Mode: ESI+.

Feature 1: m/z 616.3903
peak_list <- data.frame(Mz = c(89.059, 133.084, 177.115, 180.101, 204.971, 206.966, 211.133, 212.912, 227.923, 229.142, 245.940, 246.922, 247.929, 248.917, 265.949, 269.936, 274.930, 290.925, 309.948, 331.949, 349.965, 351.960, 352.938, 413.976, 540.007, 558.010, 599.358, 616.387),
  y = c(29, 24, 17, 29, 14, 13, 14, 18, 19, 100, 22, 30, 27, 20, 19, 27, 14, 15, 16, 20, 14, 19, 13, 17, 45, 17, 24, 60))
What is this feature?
Best ion formula, uncertain: C28H58NO13+. A better scan would help confirm this. Much of the strong signal is not assigned to this ion. Retention 252 s.

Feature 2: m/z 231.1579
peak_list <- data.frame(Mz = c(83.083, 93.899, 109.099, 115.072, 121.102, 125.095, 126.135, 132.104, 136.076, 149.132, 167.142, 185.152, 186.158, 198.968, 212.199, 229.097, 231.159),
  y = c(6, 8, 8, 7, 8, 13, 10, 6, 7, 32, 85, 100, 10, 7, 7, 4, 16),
  label = c(NA, NA, "C8H13+", NA, "C9H13+", "C8H13O+", NA, NA, NA, "C11H17+ (loss of CH6O4)", "C11H19O+ (loss of CH2O2 + H2O)", "C11H21O2+ (loss of CH2O2)", NA, NA, NA, NA, "C12H23O4+ precursor"))
Which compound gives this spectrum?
C12H23O4+; most likely C12H22O4 as [M+H]+. No structure assigned. A better scan would help confirm this. (p = 0.92). Retention 254 s.

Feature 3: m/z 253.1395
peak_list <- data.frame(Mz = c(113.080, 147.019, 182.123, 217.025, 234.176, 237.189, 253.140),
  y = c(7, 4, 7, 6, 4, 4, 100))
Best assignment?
Best ion formula, uncertain: C12H22NaO4+. A better scan would help confirm this. Retention 255 s.

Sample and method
Organism or sample type: Homo sapiens
Instrument: maXis
Study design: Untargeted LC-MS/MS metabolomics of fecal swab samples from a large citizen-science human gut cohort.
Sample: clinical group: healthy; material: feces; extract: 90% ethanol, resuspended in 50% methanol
Study: AmericanGut3K dataset
Keywords: Fecal
Accession: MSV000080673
